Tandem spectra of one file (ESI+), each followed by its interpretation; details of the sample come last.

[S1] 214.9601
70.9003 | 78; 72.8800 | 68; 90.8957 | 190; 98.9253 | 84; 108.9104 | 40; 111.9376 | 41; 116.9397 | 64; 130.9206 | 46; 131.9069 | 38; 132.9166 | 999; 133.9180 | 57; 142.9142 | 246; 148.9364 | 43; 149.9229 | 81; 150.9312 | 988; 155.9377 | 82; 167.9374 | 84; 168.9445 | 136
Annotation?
Likely inorganic or metal-containing ion. Observed at 122 s.

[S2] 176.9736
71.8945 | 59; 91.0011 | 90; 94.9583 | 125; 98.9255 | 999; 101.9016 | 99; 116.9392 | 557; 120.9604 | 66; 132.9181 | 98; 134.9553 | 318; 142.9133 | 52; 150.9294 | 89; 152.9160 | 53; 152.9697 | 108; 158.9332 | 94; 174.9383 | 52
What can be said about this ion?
Likely inorganic or metal-containing ion. Observed at 123 s.

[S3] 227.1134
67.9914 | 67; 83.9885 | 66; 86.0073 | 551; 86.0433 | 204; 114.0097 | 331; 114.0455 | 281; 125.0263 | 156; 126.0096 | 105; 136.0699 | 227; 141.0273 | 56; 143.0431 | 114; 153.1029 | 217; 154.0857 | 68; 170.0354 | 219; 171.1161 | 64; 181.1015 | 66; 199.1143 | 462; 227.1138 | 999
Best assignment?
No confident formula. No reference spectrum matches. Observed at 133 s.

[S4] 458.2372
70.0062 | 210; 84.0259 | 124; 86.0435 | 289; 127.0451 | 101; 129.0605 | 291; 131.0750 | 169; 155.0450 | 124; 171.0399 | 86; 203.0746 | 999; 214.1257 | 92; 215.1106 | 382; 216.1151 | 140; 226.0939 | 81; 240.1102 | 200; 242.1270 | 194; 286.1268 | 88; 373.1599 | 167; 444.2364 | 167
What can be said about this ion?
No confident formula. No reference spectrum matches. Observed at 135 s.

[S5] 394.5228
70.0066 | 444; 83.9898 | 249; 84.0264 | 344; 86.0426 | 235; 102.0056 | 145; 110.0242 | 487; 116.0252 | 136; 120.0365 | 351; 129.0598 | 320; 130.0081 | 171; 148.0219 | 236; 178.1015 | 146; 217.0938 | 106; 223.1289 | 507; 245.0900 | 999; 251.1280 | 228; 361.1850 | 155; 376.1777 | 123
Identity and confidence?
No confident formula. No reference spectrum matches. Observed at 143 s.

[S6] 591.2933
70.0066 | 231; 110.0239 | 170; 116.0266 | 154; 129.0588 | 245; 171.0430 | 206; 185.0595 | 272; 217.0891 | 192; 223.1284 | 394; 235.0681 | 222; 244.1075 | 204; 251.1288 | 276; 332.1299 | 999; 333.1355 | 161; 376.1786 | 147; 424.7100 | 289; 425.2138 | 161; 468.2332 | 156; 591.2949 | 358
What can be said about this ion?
No confident formula. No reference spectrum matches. Observed at 143 s.

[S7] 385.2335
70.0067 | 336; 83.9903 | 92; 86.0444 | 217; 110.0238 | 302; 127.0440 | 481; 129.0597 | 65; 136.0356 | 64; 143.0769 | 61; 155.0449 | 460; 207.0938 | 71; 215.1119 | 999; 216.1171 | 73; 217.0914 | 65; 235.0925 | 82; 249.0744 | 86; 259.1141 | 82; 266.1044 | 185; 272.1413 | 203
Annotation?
No confident formula. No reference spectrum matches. Observed at 159 s.

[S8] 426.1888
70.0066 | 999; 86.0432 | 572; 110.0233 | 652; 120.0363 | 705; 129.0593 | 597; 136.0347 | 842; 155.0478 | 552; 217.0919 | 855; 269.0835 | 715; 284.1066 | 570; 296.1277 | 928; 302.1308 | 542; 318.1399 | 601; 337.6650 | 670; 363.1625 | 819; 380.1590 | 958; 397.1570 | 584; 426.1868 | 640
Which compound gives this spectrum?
No confident formula. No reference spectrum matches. Observed at 165 s.

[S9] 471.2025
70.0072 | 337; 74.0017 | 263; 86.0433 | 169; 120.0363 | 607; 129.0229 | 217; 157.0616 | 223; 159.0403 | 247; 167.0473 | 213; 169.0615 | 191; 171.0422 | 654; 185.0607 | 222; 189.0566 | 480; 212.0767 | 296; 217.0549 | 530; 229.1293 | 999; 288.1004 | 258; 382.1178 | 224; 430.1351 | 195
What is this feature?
No confident formula. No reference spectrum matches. Observed at 196 s.

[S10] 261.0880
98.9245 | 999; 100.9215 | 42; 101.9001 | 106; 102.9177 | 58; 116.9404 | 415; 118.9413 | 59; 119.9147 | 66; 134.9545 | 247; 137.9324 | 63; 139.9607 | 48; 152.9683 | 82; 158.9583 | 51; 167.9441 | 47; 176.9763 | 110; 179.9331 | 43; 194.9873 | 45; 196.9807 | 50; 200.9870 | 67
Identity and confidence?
Likely inorganic or metal-containing ion. Observed at 229 s.

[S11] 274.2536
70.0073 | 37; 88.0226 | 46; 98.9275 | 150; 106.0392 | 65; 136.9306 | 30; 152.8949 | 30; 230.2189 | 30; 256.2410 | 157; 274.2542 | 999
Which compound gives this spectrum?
Neutral losses: H2O to 256.2410. No confident formula. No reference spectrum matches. Observed at 262 s.

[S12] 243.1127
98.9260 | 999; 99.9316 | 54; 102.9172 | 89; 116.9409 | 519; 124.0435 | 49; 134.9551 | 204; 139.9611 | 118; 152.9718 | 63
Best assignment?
Likely inorganic or metal-containing ion. Observed at 293 s.

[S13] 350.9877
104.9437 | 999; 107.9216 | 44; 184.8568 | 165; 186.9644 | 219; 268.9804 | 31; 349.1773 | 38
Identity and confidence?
Likely inorganic or metal-containing ion. Observed at 358 s.

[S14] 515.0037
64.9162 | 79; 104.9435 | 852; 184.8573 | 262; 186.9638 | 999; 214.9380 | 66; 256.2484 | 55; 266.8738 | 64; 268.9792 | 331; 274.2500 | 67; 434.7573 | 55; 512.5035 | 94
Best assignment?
Likely inorganic or metal-containing ion. Observed at 362 s.

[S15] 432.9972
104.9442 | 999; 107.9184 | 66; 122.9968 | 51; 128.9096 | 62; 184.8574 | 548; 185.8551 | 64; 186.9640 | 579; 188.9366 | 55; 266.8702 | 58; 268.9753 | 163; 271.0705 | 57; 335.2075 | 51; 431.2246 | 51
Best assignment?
Likely inorganic or metal-containing ion. Observed at 363 s.

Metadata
Organism or sample type: Bacteroides thetaiotaomicron
Instrument: impact HD
Run details: strain: VPI-5482; treatment: chemical mixture; time: 48 h; setting: anaerobic; medium: diluted BHI; extract: 50% methanol-water
Study: Human Gut Bacteria Pilot Biotransformation
Keywords: Anaerobic bacteria, human gut microbiome
